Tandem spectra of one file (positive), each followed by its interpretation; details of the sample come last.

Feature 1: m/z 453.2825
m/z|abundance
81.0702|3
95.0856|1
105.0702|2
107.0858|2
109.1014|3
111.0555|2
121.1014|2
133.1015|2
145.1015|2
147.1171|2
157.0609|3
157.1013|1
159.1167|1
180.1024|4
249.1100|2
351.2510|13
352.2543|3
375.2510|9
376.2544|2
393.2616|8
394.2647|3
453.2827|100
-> C23H42NaO7+; most likely C23H42O7 as [M+Na]+. No structure assigned. Estimated probability 0.77. Elutes at 239 s.
Peak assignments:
81.0702 C6H9+
95.0856 C7H11+
105.0702 C8H9+
107.0858 C8H11+
109.1014 C8H13+
121.1014 C9H13+
133.1015 C10H13+
145.1015 C11H13+
147.1171 C11H15+
157.1013 C12H13+
159.1167 C12H15+
249.1100 C12H18NaO4+
351.2510 C19H36NaO4+ (loss of C4H6O3)
375.2510 C21H36NaO4+ (loss of C2H6O3)
393.2616 C21H38NaO5+ (loss of C2H4O2)
453.2827 C23H42NaO7+ precursor

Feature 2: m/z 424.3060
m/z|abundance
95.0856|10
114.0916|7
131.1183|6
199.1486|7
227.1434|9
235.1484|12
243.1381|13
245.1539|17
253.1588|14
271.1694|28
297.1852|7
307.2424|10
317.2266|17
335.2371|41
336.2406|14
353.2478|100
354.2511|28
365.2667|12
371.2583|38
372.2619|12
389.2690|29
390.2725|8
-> Tentatively 7-Ketodeoxycholic acid, CC(CCC(=O)O)C1CCC2C3C(=O)CC4CC(O)CCC4(C)C3CC(O)C12C (C24H38O5, [M+NH4]+). Likely class: Steroids and steroid derivatives. Estimated probability 0.66. Elutes at 241 s.
Structure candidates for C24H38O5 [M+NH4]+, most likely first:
7-Ketodeoxycholic acid, CC(CCC(=O)O)C1CCC2C3C(=O)CC4CC(O)CCC4(C)C3CC(O)C12C: 0.66
not listed: 0.34
Peak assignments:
95.0856 C7H11+
199.1486 C15H19+
227.1434 C16H19O+ (loss of C8H23NO4)
307.2424 C23H31+ (loss of CH11NO5)
335.2371 C24H31O+ (loss of H11NO4)
353.2478 C24H33O2+ (loss of H9NO3)
371.2583 C24H35O3+ (loss of 2 H2O + NH3)
389.2690 C24H37O4+ (loss of H2O + NH3)

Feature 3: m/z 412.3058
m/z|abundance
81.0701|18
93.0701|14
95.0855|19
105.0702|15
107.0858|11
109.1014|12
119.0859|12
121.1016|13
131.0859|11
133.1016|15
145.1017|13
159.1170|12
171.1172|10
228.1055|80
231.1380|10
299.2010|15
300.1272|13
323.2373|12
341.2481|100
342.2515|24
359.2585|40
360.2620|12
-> [M+NH4]+ of C23H38O5; probably Norcholic acid, CC(CC(=O)O)C1CCC2C3C(O)CC4CC(O)CCC4(C)C3CC(O)C12C or a near isomer. Likely class: Steroids and steroid derivatives. Estimated probability 0.84. Elutes at 240 s.
Structure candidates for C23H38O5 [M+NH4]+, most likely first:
Norcholic acid, CC(CC(=O)O)C1CCC2C3C(O)CC4CC(O)CCC4(C)C3CC(O)C12C: 0.49
CC(CCC(=O)O)C1CCC2C1C(O)CC1C2C(O)CC2CC(O)CCC21C: 0.08
CC(CCC(=O)O)C1CCC2C3C(O)CC4CC(O)CCC4C3CC(O)C12C: 0.05
Noravicholic acid, CC(CC(=O)O)C1C(O)CC2C3C(O)CC4CC(O)CCC4(C)C3CCC21C: 0.04
CC(CCC(=O)O)C1C(O)CC2C1CCC1C2C(O)CC2CC(O)CCC21C: 0.04
not listed: 0.30
Peak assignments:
81.0701 C6H9+
93.0701 C7H9+
95.0855 C7H11+
105.0702 C8H9+
107.0858 C8H11+
109.1014 C8H13+
119.0859 C9H11+
121.1016 C9H13+
131.0859 C10H11+
133.1016 C10H13+
145.1017 C11H13+
159.1170 C12H15+
171.1172 C13H15+
299.2010 C20H27O2+ (loss of C3H15NO3)
323.2373 C23H31O+ (loss of H11NO4)
341.2481 C23H33O2+ (loss of H9NO3)
359.2585 C23H35O3+ (loss of 2 H2O + NH3)

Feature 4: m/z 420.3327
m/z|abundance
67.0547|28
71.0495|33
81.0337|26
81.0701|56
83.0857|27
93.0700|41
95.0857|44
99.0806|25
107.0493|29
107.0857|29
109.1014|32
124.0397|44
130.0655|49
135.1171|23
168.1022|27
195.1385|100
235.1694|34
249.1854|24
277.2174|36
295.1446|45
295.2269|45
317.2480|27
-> Tentative composition C22H46NO6+. This ion alone may not settle the call. Estimated probability 0.72. Elutes at 239 s.
Peak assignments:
67.0547 C5H7+
71.0495 C4H7O+
81.0337 C5H5O+
81.0701 C6H9+
83.0857 C6H11+
93.0700 C7H9+
95.0857 C7H11+
99.0806 C6H11O+
107.0493 C7H7O+
107.0857 C8H11+
109.1014 C8H13+
135.1171 C10H15+
168.1022 C9H14NO2+
195.1385 C12H19O2+
317.2480 C21H33O2+ (loss of CH13NO4)

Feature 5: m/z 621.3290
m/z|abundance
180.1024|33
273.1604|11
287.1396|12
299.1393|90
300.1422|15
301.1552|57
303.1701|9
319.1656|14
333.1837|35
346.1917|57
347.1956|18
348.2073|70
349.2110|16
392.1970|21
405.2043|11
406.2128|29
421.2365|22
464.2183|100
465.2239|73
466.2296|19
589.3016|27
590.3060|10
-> C34H45N4O7+; most likely C34H44N4O7 as [M+H]+. No structure assigned. Estimated probability 0.75. Elutes at 242 s.
Peak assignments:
180.1024 C10H14NO2+
273.1604 C16H21N2O2+
287.1396 C16H19N2O3+
299.1393 C17H19N2O3+
301.1552 C17H21N2O3+
303.1701 C17H23N2O3+
319.1656 C17H23N2O4+
333.1837 C21H23N3O+•
346.1917 C22H24N3O+
348.2073 C22H26N3O+
392.1970 C23H26N3O3+
405.2043 C21H29N2O6+
406.2128 C24H28N3O3+
421.2365 C25H31N3O3+•
464.2183 C26H30N3O5+ (loss of C8H15NO2)
589.3016 C33H41N4O6+ (loss of CH4O)

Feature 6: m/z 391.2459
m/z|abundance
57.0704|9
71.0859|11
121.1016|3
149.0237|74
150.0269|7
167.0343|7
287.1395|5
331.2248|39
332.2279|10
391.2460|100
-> C21H36NaO5+; most likely C21H36O5 as [M+Na]+. No structure assigned. Estimated probability 0.90. Elutes at 247 s.
Structure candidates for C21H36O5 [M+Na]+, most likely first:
1,2r-diacetoxy-4r-hydroxy-n-heptadeca-16-yne, C#CCCCCCCCCCCCC(O)CC(COC(C)=O)OC(C)=O: 0.10
[(2R,4R)-2-acetyloxy-1-hydroxyheptadec-16-yn-4-yl] acetate, C#CCCCCCCCCCCCC(CC(CO)OC(C)=O)OC(C)=O: 0.10
1,4r-diacetoxy-2r-hydroxy-n-heptadec-16-yne, C#CCCCCCCCCCCCC(CC(O)COC(C)=O)OC(C)=O: 0.04
not listed: 0.76
Peak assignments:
57.0704 C4H9+
71.0859 C5H11+
121.1016 C9H13+
149.0237 C8H5O3+
167.0343 C8H7O4+
331.2248 C19H32NaO3+ (loss of C2H4O2)
391.2460 C21H36NaO5+ precursor

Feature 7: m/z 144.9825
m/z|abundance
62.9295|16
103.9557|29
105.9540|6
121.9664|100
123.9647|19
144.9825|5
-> Likely inorganic or metal-containing ion. Estimated probability 0.80. Elutes at 244 s.

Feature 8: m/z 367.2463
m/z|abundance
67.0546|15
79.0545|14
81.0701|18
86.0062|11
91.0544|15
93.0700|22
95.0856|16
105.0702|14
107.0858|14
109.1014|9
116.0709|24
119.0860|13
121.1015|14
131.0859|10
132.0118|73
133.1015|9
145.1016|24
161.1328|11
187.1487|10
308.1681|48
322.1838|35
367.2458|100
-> By mass alone: 161.1328 C12H17+, 145.1016 C11H13+, 133.1015 C10H13+, 131.0859 C10H11+, 121.1015 C9H13+, 119.0860 C9H11+, 116.0709 C5H10NO2+, 109.1014 C8H13+, 107.0858 C8H11+, 105.0702 C8H9+, 95.0856 C7H11+, 93.0700 C7H9+, 91.0544 C7H7+, 81.0701 C6H9+, 79.0545 C6H7+, 67.0546 C5H7+. Often a marker: 91.0544 (benzyl or tropylium); isomers are possible. Elutes at 240 s.

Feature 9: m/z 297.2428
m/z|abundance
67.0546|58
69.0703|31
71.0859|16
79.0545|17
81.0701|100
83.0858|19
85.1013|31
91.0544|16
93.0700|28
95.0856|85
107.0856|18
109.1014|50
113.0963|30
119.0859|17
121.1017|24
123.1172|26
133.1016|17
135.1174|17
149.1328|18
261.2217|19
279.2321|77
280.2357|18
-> Tentatively the lipid FA 18:1;O2 (C18H34O4, [M+H-H2O]+). Estimated probability 0.54. Elutes at 242 s.
Peak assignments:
67.0546 C5H7+
69.0703 C5H9+
71.0859 C5H11+
79.0545 C6H7+
81.0701 C6H9+
83.0858 C6H11+
85.1013 C6H13+
91.0544 C7H7+
93.0700 C7H9+
95.0856 C7H11+
107.0856 C8H11+ (loss of C10H22O3)
109.1014 C8H13+ (loss of C10H20O3)
113.0963 C7H13O+ (loss of C11H20O2)
119.0859 C9H11+ (loss of C9H22O3)
121.1017 C9H13+ (loss of C9H20O3)
123.1172 C9H15+ (loss of C9H18O3)
133.1016 C10H13+ (loss of C8H20O3)
135.1174 C10H15+ (loss of C8H18O3)
149.1328 C11H17+ (loss of C7H16O3)
261.2217 C18H29O+ (loss of 2 H2O)
279.2321 C18H31O2+ (loss of H2O)

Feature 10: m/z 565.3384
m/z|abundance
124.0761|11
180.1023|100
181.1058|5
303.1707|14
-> By mass alone: 124.0761 C7H10NO+. Formula candidates: C32H45N4O5+ (96% of fragment height). Elutes at 243 s.

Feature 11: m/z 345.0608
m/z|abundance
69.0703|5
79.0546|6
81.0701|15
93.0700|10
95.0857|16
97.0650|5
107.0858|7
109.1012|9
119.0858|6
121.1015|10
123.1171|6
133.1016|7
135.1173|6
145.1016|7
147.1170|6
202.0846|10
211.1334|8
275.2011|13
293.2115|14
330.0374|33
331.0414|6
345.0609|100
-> Ion formula C17H13O8+; adduct and structure open. A better scan would help confirm this. Elutes at 244 s.

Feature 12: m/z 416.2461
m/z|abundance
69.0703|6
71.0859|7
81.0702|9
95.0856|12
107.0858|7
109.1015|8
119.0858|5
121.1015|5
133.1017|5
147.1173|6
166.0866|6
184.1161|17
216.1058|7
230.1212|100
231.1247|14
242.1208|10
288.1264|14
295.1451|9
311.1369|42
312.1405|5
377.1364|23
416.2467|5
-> Tentative composition C21H38NO5S+. A better scan would help confirm this. Estimated probability 0.70. Elutes at 247 s.
Peak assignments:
69.0703 C5H9+
71.0859 C5H11+
81.0702 C6H9+
95.0856 C7H11+
107.0858 C8H11+
109.1015 C8H13+
119.0858 C9H11+
121.1015 C9H13+
133.1017 C10H13+
147.1173 C11H15+
166.0866 C9H12NO2+
184.1161 C10H18NS+
216.1058 C10H18NO2S+
230.1212 C11H20NO2S+ (loss of C10H18O3)
242.1208 C12H20NO2S+ (loss of C9H18O3)
288.1264 C13H22NO4S+ (loss of C8H16O)
416.2467 C21H38NO5S+ precursor

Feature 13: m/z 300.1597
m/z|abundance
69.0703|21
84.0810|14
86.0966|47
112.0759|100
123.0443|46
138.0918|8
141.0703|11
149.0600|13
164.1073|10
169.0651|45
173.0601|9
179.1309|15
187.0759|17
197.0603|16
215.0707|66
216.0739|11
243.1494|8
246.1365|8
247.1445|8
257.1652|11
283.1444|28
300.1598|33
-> Tentatively O=C(C=CC=CC=Cc1ccc(O)c(O)c1)N1CCCCC1 (C18H21NO3, [M+H]+). Estimated probability 0.54. Elutes at 240 s.
Structure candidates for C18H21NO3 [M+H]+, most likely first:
O=C(C=CC=CC=Cc1ccc(O)c(O)c1)N1CCCCC1: 0.54
not listed: 0.46
Peak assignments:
69.0703 C5H9+
84.0810 C5H10N+
86.0966 C5H12N+
112.0759 C6H10NO+ (loss of C12H12O2)
123.0443 C7H7O2+ (loss of C11H15NO)
138.0918 C8H12NO+ (loss of C10H10O2)
141.0703 C11H9+ (loss of C7H13NO3)
149.0600 C9H9O2+ (loss of C9H13NO)
164.1073 C10H14NO+ (loss of C8H8O2)
169.0651 C12H9O+ (loss of C6H13NO2)
173.0601 C11H9O2+ (loss of C7H13NO)
179.1309 C11H17NO+•
187.0759 C12H11O2+ (loss of C6H11NO)
197.0603 C13H9O2+ (loss of C5H13NO)
215.0707 C13H11O3+ (loss of C5H11N)
300.1598 C18H22NO3+ precursor

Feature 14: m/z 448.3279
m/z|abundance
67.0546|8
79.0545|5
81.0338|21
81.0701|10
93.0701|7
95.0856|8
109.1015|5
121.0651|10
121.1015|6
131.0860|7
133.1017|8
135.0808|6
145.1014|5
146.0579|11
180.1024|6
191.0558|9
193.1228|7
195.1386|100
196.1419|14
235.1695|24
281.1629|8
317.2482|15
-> C23H46NO7+; most likely C23H42O7 as [M+NH4]+. No structure assigned. This ion alone may not settle the call. Estimated probability 0.72. Elutes at 239 s.
Peak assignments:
67.0546 C5H7+
79.0545 C6H7+
81.0338 C5H5O+
81.0701 C6H9+
93.0701 C7H9+
95.0856 C7H11+
109.1015 C8H13+
121.0651 C8H9O+
121.1015 C9H13+
131.0860 C10H11+
133.1017 C10H13+
135.0808 C9H11O+
145.1014 C11H13+
180.1024 C10H14NO2+
191.0558 C7H11O6+
193.1228 C12H17O2+
195.1386 C12H19O2+
235.1695 C15H23O2+
317.2482 C21H33O2+ (loss of C2H13NO5)

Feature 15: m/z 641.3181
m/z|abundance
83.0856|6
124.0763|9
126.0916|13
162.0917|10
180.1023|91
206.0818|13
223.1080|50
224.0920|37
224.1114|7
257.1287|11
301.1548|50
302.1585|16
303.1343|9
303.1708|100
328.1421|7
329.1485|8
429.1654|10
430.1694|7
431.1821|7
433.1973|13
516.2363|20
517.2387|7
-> By mass alone: 126.0916 C7H12NO+, 124.0763 C7H10NO+, 83.0856 C6H11+. Elutes at 246 s.

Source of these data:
Sample origin: Homo sapiens
Acquired on: Q Exactive
Sample metadata: extract: methanol-water (1:1); method: Q Exactive, C18 reverse phase, positive mode; treatment: omnivore diet; material form: lyophilized; material: feces
Dataset: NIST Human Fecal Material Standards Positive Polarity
